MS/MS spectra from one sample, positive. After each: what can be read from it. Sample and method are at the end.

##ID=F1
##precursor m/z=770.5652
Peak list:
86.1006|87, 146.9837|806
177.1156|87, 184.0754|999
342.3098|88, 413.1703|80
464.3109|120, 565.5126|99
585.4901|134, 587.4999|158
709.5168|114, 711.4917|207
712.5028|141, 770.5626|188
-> Best ion formula, uncertain: C43H81NO8P+. Eluted at 533 s.
Peak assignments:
m/z 770.5626 C43H81NO8P+ (precursor)
m/z 712.5028 C40H73O8P+•
m/z 709.5168 C41H74O7P+ loss of C2H7NO
m/z 585.4901 C38H65O4+
m/z 184.0754 C12H10NO+
m/z 146.9837 C4H4O4P+

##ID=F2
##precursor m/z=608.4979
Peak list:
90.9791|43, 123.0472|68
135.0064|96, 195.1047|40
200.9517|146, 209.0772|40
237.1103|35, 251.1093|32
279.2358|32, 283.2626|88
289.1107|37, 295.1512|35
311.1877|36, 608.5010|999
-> Best ion formula, uncertain: C38H67NNaO3+. Another ion of the same compound would help confirm this. Eluted at 652 s.

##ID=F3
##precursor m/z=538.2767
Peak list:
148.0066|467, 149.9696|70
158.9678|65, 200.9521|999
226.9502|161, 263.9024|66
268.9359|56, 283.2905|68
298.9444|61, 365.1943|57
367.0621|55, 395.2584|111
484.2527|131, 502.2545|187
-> C26H45NNaO7S+; most likely C26H45NO7S as [M+Na]+. No structure assigned. Eluted at 794 s.

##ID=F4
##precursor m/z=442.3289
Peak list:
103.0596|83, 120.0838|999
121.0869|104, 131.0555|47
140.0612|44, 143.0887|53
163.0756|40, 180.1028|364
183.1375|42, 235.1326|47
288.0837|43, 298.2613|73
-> Ion formula C28H44NO3+; adduct and structure open. A better scan would help confirm this. Much of the strong signal is not assigned to this ion. Eluted at 534 s.

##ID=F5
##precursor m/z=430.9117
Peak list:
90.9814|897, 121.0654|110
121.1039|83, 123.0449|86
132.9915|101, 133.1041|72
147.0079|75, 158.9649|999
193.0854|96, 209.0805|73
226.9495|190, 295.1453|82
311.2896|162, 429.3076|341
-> Low-mass fragments fit 123.0449 C7H7O2+, 121.0654 C8H9O+. Eluted at 743 s.

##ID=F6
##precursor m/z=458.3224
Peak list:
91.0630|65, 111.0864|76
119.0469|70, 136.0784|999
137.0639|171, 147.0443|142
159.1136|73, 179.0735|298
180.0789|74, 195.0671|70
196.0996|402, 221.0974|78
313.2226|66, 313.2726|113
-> Best ion formula, uncertain: C28H44NO4+. A better scan would help confirm this. Much of the strong signal is not assigned to this ion. Eluted at 488 s.

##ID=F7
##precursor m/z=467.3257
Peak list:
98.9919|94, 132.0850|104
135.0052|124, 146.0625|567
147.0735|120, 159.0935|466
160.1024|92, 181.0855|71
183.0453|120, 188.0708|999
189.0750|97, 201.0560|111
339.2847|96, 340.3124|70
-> Best ion formula, uncertain: C29H43N2O3+. A better scan would help confirm this. Much of the strong signal is not assigned to this ion. Eluted at 486 s.

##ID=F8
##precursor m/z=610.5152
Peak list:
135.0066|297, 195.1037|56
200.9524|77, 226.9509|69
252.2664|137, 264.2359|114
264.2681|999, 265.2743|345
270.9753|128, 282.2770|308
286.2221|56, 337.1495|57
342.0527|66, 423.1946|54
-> C40H68NO3+; most likely C40H67NO3 as [M+H]+. No structure assigned. Eluted at 639 s.

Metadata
Organism: Mus musculus
MS platform: maXis 4G
This injection: material: jejunum; treatment: taurocholic acid gavage; extract: methanol-water (7:3)
Study: Bile acids gavage experiment
Repository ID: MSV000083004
